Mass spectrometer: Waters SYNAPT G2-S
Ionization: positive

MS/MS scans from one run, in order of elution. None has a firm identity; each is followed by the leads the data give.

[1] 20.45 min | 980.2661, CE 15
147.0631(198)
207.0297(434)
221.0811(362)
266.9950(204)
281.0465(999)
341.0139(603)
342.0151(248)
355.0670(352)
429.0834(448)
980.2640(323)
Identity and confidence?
Likely siloxane background ion. A better scan would help confirm this. Confidence 0.88.

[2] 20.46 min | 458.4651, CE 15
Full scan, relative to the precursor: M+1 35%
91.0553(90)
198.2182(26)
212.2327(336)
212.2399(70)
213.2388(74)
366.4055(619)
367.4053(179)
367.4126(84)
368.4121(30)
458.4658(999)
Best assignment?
Ion formula probably C32H60N+. A better scan would help confirm this. Confidence 0.72.
Assigned peaks: 91.0553 C7H7+; 366.4055 C25H52N+; 458.4658 precursor
Ranked candidates for C32H60N [M]+: benzyl-didodecyl-methylazanium, CCCCCCCCCCCC[N+](C)(CCCCCCCCCCCC)Cc1ccccc1, p=24%; benzyl-dimethyl-tricosylazanium, CCCCCCCCCCCCCCCCCCCCCCC[N+](C)(C)Cc1ccccc1, p=11%; other, p=65%

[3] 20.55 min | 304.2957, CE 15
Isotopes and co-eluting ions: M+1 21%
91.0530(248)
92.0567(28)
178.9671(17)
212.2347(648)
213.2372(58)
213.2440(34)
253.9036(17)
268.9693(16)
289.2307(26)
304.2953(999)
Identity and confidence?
Likely Benzododecinium, CCCCCCCCCCCC[N+](C)(C)Cc1ccccc1 or a close isomer (C21H38N, [M]+). Class: Benzene and substituted derivatives. A better scan would help confirm this. Confidence 0.88.
Assigned peaks: 91.0530 C7H7+; 212.2347 C14H30N+; 304.2953 precursor
Ranked candidates for C21H38N [M]+: Benzododecinium, CCCCCCCCCCCC[N+](C)(C)Cc1ccccc1, p=88%; other, p=12%

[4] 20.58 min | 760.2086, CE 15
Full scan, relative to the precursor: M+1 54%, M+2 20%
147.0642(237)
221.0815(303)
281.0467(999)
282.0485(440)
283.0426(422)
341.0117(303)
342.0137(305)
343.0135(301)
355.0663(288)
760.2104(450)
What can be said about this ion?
Likely siloxane background ion. A better scan would help confirm this. Confidence 0.93.

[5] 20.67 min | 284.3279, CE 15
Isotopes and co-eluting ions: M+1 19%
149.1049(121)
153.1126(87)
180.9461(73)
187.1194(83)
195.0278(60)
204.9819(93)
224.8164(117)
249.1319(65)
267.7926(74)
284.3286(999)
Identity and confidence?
Unassigned.

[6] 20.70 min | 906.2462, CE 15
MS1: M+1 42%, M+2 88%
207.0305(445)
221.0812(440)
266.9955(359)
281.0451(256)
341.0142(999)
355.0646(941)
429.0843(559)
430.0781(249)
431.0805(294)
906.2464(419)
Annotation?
Likely siloxane background ion. A better scan would help confirm this. Confidence 0.93.

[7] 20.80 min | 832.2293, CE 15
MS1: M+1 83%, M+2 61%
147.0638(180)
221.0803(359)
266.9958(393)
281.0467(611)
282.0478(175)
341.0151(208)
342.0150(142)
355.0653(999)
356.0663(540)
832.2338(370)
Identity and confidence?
Likely siloxane background ion. Confidence 0.95.

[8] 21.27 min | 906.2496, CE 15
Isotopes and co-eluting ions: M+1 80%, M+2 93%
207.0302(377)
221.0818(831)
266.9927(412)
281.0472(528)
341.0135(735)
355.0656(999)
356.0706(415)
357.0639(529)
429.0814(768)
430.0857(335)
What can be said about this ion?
Likely siloxane background ion. Confidence 0.95.

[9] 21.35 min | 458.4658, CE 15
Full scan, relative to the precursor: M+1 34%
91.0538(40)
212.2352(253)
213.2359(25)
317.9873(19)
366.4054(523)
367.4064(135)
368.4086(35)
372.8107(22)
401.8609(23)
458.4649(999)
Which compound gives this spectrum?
Ion formula probably C32H60N+. A better scan would help confirm this. Confidence 0.79.
Assigned peaks: 91.0538 C7H7+; 212.2352 C14H30N+; 366.4054 C25H52N+; 458.4649 precursor
Ranked candidates for C32H60N [M]+: benzyl-didodecyl-methylazanium, CCCCCCCCCCCC[N+](C)(CCCCCCCCCCCC)Cc1ccccc1, p=28%; benzyl-dimethyl-tricosylazanium, CCCCCCCCCCCCCCCCCCCCCCC[N+](C)(C)Cc1ccccc1, p=15%; benzyl-propyl-di(undecyl)azanium, CCCCCCCCCCC[N+](CCC)(CCCCCCCCCCC)Cc1ccccc1, p=3%; other, p=54%

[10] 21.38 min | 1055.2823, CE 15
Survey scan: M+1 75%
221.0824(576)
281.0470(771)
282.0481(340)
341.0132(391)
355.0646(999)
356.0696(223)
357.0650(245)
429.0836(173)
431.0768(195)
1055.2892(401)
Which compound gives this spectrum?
Likely siloxane background ion. A better scan would help confirm this. Confidence 0.93.

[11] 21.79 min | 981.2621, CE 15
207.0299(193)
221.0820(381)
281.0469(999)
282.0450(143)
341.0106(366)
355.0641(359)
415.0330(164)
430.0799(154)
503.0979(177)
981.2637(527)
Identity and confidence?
Likely siloxane background ion. A better scan would help confirm this. Confidence 0.93.

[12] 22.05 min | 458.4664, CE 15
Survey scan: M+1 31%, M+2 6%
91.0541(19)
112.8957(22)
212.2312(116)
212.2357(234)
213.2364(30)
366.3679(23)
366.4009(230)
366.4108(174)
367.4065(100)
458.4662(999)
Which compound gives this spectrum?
Ion formula probably C32H60N+. A better scan would help confirm this.

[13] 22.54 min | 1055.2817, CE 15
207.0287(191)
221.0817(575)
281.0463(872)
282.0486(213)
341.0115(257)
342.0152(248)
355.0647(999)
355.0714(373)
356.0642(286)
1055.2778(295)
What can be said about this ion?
Likely siloxane background ion. A better scan would help confirm this. Confidence 0.93.

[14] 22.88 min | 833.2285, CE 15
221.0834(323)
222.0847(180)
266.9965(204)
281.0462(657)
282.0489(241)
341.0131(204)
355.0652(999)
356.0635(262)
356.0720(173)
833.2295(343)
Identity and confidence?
Likely siloxane background ion. Confidence 0.95.

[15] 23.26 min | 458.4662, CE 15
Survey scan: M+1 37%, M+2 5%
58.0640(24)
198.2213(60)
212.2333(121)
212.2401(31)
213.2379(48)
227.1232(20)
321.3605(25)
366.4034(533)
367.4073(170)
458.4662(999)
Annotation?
Ion formula probably C32H60N+. A better scan would help confirm this.

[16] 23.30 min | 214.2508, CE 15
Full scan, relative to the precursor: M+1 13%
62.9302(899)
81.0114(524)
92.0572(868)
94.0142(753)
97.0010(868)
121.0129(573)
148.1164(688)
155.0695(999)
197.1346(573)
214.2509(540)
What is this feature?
Unknown.

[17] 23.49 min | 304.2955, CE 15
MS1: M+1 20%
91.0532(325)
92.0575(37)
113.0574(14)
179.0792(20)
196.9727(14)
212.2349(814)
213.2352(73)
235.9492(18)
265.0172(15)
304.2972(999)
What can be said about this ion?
Likely Benzododecinium, CCCCCCCCCCCC[N+](C)(C)Cc1ccccc1 or a close isomer (C21H38N, [M]+). A better scan would help confirm this. Confidence 0.88.
Assigned peaks: 91.0532 C7H7+; 212.2349 C14H30N+; 304.2972 precursor
Ranked candidates for C21H38N [M]+: Benzododecinium, CCCCCCCCCCCC[N+](C)(C)Cc1ccccc1, p=88%; other, p=12%

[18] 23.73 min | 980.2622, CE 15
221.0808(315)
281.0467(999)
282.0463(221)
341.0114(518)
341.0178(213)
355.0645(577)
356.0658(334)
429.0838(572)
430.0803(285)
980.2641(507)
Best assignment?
Likely siloxane background ion. A better scan would help confirm this. Confidence 0.90.

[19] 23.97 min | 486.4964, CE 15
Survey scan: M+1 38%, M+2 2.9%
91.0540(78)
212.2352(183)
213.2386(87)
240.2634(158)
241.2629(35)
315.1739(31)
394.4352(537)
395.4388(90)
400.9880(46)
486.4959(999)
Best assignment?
C34H64N+; most likely C34H64N as [M]+. No structure assigned. Class: Benzene and substituted derivatives. A better scan would help confirm this. Confidence 0.83.
Assigned peaks: 91.0540 C7H7+; 212.2352 C14H30N+; 394.4352 C27H56N+; 486.4959 precursor
Ranked candidates for C34H64N [M]+: benzyl-methyl-di(tridecyl)azanium, CCCCCCCCCCCCC[N+](C)(CCCCCCCCCCCCC)Cc1ccccc1, p=16%; CCCCCCCCCCCCCC[N+](C)(CCCCCCCCCCCC)Cc1ccccc1 (in silico), p=12%; other, p=72%

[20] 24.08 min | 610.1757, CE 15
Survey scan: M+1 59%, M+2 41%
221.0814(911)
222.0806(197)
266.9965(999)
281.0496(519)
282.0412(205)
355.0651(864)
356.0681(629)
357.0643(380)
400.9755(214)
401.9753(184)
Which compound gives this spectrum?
Likely siloxane background ion. Confidence 0.95.

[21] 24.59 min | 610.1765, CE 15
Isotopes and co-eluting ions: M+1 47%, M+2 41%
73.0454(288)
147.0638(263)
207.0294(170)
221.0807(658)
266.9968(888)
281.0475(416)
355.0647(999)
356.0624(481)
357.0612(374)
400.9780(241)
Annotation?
Likely siloxane background ion. Confidence 0.95.

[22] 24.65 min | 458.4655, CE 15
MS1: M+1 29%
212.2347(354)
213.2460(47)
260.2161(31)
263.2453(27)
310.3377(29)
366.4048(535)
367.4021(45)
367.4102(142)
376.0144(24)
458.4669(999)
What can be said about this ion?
Ion formula probably C32H60N+. A better scan would help confirm this. Confidence 0.72.
Assigned peaks: 212.2347 C14H30N+; 366.4048 C25H52N+; 458.4669 precursor
Ranked candidates for C32H60N [M]+: benzyl-didodecyl-methylazanium, CCCCCCCCCCCC[N+](C)(CCCCCCCCCCCC)Cc1ccccc1, p=24%; other, p=76%
